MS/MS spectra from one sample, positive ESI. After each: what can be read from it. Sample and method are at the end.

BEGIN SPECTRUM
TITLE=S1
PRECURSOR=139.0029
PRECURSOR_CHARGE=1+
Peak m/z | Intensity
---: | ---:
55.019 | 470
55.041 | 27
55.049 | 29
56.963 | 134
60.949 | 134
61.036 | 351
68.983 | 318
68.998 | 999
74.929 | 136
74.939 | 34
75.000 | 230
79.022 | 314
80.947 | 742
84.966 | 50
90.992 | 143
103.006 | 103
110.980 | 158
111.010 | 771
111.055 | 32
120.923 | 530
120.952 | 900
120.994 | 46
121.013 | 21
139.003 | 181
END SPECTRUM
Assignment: Best ion formula, uncertain: C6H3O4+. Some main peaks are unassigned, so the spectrum may be mixed. Elutes at 2.4 min.

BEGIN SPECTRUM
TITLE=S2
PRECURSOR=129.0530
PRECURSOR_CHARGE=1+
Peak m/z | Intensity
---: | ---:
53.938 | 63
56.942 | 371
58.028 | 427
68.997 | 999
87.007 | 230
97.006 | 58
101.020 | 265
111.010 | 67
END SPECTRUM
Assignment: Neutral losses: C3H6 to 87.007. No confident formula. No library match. Elutes at 2.3 min.

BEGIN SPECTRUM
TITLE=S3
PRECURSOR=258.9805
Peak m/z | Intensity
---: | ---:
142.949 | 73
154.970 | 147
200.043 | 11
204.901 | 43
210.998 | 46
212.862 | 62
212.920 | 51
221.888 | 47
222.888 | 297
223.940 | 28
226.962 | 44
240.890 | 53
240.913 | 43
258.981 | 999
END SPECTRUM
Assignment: Reads as inorganic or metal-containing ion. A better scan would help confirm this. Estimated probability 0.78. Elutes at 2.3 min.

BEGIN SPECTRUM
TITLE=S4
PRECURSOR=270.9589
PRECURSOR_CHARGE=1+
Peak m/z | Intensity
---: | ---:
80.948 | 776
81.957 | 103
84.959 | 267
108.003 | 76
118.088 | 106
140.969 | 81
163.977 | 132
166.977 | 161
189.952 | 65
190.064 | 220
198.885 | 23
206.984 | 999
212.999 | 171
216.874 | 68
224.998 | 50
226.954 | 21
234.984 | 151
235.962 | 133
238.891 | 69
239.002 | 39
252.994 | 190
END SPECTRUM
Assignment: Reads as inorganic or metal-containing ion. A better scan would help confirm this. Estimated probability 0.78. Elutes at 2.4 min.

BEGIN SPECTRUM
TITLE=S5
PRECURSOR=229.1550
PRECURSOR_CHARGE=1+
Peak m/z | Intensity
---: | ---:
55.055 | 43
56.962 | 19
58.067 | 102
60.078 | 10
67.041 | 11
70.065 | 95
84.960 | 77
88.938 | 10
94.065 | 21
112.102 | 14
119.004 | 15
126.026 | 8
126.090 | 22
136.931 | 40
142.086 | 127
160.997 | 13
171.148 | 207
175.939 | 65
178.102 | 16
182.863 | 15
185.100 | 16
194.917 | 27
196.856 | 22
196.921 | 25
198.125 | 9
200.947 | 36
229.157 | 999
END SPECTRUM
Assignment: Best ion formula, uncertain: C11H21N2O3+. Elutes at 2.6 min.

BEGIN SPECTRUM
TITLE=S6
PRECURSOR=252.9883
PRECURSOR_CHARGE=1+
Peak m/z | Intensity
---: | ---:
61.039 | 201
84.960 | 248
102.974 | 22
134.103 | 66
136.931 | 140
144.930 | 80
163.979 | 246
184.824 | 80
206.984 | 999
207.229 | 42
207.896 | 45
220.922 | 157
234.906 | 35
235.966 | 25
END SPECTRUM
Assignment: Reads as inorganic or metal-containing ion. Estimated probability 0.80. Elutes at 2.4 min.

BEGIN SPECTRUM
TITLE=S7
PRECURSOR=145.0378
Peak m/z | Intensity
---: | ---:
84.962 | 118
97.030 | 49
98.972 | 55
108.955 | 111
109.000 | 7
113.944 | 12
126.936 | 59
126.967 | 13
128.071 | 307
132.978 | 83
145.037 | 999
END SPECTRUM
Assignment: Best ion formula, uncertain: C6H6N2NaO+. Another ion of the same compound would help confirm this. Elutes at 2.5 min.

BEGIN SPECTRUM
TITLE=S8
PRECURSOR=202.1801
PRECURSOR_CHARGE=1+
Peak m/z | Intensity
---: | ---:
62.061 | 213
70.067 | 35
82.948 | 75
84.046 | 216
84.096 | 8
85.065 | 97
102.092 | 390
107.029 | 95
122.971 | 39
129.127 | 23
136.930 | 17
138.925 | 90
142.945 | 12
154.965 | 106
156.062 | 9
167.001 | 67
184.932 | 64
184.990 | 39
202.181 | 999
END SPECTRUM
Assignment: Likely formula C11H23NO2 ([M+H]+, ion C11H24NO2+). Elutes at 2.5 min.

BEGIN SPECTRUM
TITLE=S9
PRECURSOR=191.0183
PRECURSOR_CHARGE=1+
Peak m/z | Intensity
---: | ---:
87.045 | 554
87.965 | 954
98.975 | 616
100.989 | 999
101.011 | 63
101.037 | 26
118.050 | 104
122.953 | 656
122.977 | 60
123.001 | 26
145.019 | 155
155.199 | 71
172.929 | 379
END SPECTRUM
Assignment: Best ion formula, uncertain: C6H7O7+. A better scan would help confirm this. Some main peaks are unassigned, so the spectrum may be mixed. Elutes at 2.3 min.

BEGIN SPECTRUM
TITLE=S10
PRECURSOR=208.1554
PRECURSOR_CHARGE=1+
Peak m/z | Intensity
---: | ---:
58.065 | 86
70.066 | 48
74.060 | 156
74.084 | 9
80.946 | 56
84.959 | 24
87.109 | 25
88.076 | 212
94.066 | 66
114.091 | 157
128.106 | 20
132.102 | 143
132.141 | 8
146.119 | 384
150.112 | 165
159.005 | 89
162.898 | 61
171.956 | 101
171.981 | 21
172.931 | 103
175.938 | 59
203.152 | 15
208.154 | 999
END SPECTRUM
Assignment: Best ion formula, uncertain: C9H22NO4+. This spectrum alone may not be enough to confirm it. Elutes at 2.6 min.

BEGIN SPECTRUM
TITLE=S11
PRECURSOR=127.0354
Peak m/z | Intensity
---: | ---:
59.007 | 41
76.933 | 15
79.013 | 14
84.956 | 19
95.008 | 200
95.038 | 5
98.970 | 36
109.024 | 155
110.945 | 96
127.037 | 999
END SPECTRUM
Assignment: Neutral losses: H2O to 109.024, CH4O to 95.008. No confident formula. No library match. Elutes at 2.5 min.

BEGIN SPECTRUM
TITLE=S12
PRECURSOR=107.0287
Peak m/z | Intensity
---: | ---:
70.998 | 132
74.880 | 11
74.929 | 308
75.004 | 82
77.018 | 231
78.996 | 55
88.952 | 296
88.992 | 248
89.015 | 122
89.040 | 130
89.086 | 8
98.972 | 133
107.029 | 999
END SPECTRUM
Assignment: Neutral losses: C2H4 to 78.996, CH2O to 77.018. No confident formula. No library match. Elutes at 2.5 min.

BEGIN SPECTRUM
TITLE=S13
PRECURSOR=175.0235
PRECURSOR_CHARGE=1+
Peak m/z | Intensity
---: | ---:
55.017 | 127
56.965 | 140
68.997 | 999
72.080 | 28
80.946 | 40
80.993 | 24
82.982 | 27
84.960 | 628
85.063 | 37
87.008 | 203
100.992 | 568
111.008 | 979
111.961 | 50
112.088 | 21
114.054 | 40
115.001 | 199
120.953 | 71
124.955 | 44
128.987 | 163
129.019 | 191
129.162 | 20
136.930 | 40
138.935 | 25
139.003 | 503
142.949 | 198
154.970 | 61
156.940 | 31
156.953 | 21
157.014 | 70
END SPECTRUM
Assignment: Likely formula C6H6O6 ([M+H]+, ion C6H7O6+). Estimated probability 0.85. Elutes at 2.3 min.
Structure candidates, most likely first: 3,4-dihydroxyhexa-2,4-dienedioic acid, O=C(O)C=C(O)C(O)=CC(=O)O as [M+H]+: 0.17; Citric acid, O=C(O)CC(O)(CC(=O)O)C(=O)O as [M+H-H2O]+: 0.10; Aconitic acid, O=C(O)C=C(CC(=O)O)C(=O)O as [M+H]+: 0.09; 2,4-dioxohexanedioic acid, O=C(O)CC(=O)CC(=O)C(=O)O as [M+H]+ (in silico): 0.03; not listed: 0.61
Assigned peaks: m/z 55.017 C3H3O+; m/z 68.997 C3HO2+; m/z 87.008 C3H3O3+; m/z 111.008 C5H3O3+; m/z 129.019 C5H5O4+; m/z 157.014 C6H5O5+

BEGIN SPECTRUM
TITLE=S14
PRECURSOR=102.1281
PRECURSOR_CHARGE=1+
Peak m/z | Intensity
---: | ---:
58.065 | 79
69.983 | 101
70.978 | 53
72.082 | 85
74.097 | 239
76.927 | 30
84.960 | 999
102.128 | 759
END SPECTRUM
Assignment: Likely formula C6H15N ([M+H]+, ion C6H16N+). Some main peaks are unassigned, so the spectrum may be mixed. Elutes at 2.5 min.

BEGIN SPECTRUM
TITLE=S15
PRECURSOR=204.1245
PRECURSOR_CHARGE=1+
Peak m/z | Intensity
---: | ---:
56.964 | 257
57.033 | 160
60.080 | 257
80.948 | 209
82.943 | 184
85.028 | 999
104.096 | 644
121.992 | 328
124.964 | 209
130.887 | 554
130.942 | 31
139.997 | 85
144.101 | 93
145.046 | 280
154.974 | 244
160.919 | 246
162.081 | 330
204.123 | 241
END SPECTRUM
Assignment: Composition C9H18NO4+; not identified further. Some main peaks are unassigned, so the spectrum may be mixed. Elutes at 2.5 min.

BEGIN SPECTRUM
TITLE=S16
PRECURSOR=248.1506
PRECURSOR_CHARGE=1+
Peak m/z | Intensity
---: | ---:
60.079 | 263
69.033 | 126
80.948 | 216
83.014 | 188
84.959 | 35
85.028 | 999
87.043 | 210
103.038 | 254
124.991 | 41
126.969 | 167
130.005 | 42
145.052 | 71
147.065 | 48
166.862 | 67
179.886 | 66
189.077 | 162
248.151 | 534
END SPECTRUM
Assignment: Composition C11H22NO5+; not identified further. A better scan would help confirm this. Elutes at 2.3 min.

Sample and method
Organism: Mus musculus
Acquired on: 6545 Q-TOF LC/MS
Preparation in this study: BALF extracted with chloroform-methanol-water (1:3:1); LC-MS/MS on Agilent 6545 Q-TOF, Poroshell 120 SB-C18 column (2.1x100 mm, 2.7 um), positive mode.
Material: bronchoalveolar lavage fluid
Health: ARDS model
Latitude and longitude as deposited: 40.00 N, 83.02 W
Extract: chloroform-methanol-water (1:3:1)
Treatment: LPS ARDS plus IL4 engineered EVs
Dataset: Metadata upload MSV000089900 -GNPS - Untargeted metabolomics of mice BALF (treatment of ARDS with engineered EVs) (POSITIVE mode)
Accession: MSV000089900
